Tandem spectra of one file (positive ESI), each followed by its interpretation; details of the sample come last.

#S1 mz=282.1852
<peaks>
(107.0731 6) "C7H9N+•"
(130.0656 5) "C9H8N+ loss of C10H16O"
(154.0660 5) "C11H8N+ loss of C8H16O"
(168.0811 19) "C12H10N+ loss of C7H14O"
(169.0889 4) "C12H11N+•"
(170.0964 6) "C12H12N+ loss of C7H12O"
(180.0809 7) "C13H10N+ loss of C6H14O"
(181.0888 7) "C13H11N+•"
(182.0967 37) "C13H12N+ loss of C6H12O"
(183.1045 6) "C13H13N+•"
(194.0968 9) "C14H12N+ loss of C5H12O"
(196.0759 12) "C13H10NO+ loss of C6H14"
(196.1124 27) "C14H14N+ loss of C5H10O"
(197.0840 9) "C13H11NO+•"
(198.0919 15) "C13H12NO+ loss of C6H12"
(210.0916 11) "C14H12NO+ loss of C5H12"
(210.1279 6) "C15H16N+ loss of C4H8O"
(224.1081 7) "C15H14NO+ loss of C4H10"
(252.1743 5) "C18H22N+ loss of CH2O"
(254.1905 16) "C18H24N+ loss of CO"
(259.0629 8)
(282.1855 100) "precursor"
</peaks>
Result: C19H24NO+; most likely C19H23NO as [M+H]+. No structure assigned. RT 11.0 min.

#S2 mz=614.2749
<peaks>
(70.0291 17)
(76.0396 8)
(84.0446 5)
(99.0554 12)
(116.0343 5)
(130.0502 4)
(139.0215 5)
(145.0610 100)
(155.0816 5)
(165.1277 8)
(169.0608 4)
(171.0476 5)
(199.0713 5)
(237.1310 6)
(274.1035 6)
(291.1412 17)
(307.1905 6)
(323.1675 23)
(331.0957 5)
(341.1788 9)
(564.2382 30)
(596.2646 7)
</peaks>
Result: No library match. No confident formula. Small ions: 165.1277 C11H17O+, 145.0610 C5H9N2O3+, 116.0343 C4H6NO3+, 99.0554 C4H7N2O+, 84.0446 C4H6NO+, 76.0396 C2H6NO2+, 70.0291 C3H4NO+. RT 11.2 min.

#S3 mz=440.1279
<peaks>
(103.0544 21) "C8H7+"
(131.0494 100) "C9H7O+"
(190.0325 12) "C10H8NOS+"
</peaks>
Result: Tentative composition C22H22N3O5S+. RT 11.7 min.

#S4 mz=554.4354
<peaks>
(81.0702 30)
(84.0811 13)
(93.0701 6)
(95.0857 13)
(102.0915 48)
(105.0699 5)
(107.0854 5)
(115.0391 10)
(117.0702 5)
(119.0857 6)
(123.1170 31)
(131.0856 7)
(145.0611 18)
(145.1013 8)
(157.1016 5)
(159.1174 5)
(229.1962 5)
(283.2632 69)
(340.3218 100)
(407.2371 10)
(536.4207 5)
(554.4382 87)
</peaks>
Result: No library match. No confident formula. Small ions: 145.1013 C11H13+, 145.0611 C5H9N2O3+, 131.0856 C10H11+, 123.1170 C9H15+, 119.0857 C9H11+, 117.0702 C9H9+, 115.0391 C5H7O3+, 105.0699 C8H9+, 102.0915 C5H12NO+, 95.0857 C7H11+, 93.0701 C7H9+, 84.0811 C5H10N+, 81.0702 C6H9+. RT 11.8 min.

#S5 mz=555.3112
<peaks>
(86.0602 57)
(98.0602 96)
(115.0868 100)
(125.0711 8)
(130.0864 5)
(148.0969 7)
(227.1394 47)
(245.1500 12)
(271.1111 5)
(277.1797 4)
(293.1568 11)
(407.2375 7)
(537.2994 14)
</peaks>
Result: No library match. Ranked ion formulas (unconfirmed): C28H47N2O7S+ (score 0.36, explains 100%). Losses from the precursor: H2O to 537.2994. Small ions: 148.0969 C6H14NO3+, 130.0864 C6H12NO2+, 125.0711 C6H9N2O+, 115.0868 C5H11N2O+, 98.0602 C5H8NO+, 86.0602 C4H8NO+. RT 12.0 min.

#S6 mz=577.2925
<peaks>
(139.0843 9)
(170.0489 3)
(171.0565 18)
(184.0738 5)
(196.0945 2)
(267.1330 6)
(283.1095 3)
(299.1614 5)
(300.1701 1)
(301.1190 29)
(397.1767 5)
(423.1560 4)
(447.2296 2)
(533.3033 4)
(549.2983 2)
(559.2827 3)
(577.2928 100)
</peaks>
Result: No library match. Ranked ion formulas (unconfirmed): C28H46N2NaO7S+ (score 0.25, explains 100%). Losses from the precursor: H2O to 559.2827, CO2 to 533.3033. RT 12.1 min.

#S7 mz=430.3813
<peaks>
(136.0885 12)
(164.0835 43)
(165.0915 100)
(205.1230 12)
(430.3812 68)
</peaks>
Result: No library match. Ranked ion formulas (unconfirmed): C25H53NO2P+ (score 0.20, explains 60%). RT 15.1 min.

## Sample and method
Sample origin: Solanum lycopersicum
Instrument: Q Exactive
Preparation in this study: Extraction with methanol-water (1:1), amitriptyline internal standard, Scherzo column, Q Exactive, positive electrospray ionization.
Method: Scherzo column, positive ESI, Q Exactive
Extract: methanol-water (1:1)
Material: Skin
Study: Tomato Endophyte Positive Mode
